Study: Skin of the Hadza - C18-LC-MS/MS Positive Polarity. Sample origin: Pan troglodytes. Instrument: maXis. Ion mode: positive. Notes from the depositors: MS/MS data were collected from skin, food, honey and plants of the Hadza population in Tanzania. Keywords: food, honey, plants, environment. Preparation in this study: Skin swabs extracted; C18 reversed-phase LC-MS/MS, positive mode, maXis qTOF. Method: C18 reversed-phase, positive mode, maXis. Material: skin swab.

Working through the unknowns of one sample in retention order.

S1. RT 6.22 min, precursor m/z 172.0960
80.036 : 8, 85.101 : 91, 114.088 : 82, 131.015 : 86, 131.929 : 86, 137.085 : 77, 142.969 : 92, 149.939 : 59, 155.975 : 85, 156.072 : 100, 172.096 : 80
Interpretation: Tentative composition C8H14NO3+. This scan alone may not settle the call.

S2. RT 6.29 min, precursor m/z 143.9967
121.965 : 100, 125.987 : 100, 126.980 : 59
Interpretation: Likely inorganic or metal-containing ion. This scan alone may not settle the call.

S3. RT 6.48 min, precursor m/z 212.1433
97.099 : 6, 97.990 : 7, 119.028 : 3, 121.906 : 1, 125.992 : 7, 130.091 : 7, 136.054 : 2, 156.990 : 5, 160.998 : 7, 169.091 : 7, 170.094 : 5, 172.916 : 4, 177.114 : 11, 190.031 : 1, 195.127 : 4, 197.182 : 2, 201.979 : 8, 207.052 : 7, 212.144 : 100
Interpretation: Tentative composition C15H18N+. This scan alone may not settle the call.

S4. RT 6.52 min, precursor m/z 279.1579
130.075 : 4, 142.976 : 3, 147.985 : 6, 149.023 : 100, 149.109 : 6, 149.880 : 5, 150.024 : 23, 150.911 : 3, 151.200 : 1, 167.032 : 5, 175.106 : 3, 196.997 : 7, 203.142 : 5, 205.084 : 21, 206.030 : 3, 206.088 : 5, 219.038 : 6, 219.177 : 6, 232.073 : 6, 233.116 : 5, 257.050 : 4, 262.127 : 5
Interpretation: C16H23O4+; most likely C16H22O4 as [M+H]+. No structure assigned. Likely class: Benzene and substituted derivatives. This scan alone may not settle the call.
Fragment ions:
  149.023: C8H5O3+
  233.116: C14H17O3+

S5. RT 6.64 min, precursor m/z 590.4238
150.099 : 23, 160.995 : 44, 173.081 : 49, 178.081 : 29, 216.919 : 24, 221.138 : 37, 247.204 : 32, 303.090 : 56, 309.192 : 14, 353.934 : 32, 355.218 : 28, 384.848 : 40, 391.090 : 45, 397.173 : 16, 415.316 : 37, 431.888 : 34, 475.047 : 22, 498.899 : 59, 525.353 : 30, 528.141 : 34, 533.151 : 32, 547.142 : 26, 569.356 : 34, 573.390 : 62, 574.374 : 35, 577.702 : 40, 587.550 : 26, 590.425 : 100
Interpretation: Tentative composition C31H60NO9+. This scan alone may not settle the call. Much of the strong signal is not assigned to this ion.

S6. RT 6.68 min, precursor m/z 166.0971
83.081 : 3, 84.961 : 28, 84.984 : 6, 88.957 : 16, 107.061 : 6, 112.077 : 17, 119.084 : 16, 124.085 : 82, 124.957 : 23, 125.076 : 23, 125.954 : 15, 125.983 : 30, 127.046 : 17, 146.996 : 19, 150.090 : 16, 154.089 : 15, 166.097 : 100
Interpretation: Tentative composition C8H12N3O+. This scan alone may not settle the call. Much of the strong signal is not assigned to this ion.

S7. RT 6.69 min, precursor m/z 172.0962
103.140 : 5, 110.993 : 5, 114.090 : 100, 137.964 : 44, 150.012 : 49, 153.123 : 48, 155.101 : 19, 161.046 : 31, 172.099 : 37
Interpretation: Tentative composition C8H14NO3+. This scan alone may not settle the call.

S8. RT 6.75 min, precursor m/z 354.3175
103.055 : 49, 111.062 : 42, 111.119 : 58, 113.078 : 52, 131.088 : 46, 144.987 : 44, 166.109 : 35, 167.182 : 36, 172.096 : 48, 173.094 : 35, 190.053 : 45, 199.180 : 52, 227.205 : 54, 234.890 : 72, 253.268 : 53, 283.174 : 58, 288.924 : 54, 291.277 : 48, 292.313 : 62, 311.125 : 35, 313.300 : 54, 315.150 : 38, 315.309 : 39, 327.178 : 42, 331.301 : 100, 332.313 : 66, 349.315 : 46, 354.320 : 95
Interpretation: By mass alone: 111.119 C8H15+, 103.055 C8H7+.

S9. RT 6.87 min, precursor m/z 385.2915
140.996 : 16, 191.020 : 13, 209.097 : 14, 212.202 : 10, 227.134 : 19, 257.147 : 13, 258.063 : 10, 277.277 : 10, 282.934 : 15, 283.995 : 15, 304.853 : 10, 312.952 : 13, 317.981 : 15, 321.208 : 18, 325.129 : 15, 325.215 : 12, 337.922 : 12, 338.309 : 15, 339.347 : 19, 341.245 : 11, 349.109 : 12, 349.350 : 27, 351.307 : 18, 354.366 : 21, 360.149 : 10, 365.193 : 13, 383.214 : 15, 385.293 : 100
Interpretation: Tentative composition C20H42NaO5+. This ion alone may not settle the call. Much of the strong signal is not assigned to this ion.

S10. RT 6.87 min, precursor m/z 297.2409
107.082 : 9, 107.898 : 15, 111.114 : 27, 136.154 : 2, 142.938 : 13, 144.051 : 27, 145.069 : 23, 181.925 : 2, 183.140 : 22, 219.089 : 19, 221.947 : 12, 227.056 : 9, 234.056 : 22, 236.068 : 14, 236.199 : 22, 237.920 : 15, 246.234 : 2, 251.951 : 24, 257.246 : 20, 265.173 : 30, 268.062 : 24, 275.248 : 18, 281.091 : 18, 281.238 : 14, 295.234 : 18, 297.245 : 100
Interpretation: Tentative composition C18H33O3+. This scan alone may not settle the call. Much of the strong signal is not assigned to this ion.

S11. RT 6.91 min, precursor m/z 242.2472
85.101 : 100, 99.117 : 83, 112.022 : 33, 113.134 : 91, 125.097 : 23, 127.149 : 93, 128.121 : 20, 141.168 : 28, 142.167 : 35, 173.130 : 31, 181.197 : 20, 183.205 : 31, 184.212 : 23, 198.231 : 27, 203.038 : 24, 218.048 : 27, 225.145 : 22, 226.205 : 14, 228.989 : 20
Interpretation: Tentative composition C15H32NO+.
Fragment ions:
  85.101: C6H13+
  99.117: C7H15+
  113.134: C8H17+
  125.097: C8H13O+
  127.149: C9H19+
  181.197: C13H25+

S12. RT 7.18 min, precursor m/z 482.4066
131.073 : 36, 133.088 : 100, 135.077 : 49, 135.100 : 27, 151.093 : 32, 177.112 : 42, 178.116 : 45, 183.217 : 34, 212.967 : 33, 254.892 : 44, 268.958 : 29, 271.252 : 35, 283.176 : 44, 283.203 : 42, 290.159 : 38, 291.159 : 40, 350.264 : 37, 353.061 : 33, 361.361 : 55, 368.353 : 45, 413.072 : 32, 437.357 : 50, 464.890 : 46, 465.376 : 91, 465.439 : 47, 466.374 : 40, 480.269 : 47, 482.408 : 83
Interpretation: Composition C25H56NO7+; not identified further. This scan alone may not settle the call. Much of the strong signal is not assigned to this ion.

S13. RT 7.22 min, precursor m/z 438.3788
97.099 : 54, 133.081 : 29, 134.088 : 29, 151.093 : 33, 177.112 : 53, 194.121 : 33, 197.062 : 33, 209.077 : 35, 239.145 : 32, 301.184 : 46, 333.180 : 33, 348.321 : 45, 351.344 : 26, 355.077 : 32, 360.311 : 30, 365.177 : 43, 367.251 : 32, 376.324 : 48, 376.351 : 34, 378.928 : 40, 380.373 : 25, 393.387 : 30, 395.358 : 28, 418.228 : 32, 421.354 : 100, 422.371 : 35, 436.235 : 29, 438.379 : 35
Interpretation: Composition C23H52NO6+; not identified further. This scan alone may not settle the call. Much of the strong signal is not assigned to this ion.

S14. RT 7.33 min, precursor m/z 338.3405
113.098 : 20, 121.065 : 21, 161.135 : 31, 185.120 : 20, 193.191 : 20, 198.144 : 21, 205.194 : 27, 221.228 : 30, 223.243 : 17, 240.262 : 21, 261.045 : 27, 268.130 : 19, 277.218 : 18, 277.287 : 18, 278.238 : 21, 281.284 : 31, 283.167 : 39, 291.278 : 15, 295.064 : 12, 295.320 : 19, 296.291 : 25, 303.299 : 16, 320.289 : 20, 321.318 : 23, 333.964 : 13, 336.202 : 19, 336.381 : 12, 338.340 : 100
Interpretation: Tentative composition C22H44NO+. This scan alone may not settle the call.

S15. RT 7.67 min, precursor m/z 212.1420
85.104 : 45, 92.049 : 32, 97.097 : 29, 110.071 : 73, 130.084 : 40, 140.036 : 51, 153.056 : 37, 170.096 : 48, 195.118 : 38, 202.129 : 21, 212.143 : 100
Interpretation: Tentative composition C15H18N+. This scan alone may not settle the call.
